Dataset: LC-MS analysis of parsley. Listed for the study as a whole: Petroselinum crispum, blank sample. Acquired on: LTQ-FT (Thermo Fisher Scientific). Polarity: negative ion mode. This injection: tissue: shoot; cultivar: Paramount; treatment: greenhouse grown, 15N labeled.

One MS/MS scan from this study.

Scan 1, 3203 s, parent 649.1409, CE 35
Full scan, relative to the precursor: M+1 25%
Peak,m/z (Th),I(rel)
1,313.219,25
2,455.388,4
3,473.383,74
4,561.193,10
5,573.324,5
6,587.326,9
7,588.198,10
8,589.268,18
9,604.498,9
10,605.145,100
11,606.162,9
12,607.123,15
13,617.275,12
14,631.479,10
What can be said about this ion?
Tentative composition C29H29O17-. Some main peaks are unassigned, so the spectrum may be mixed.
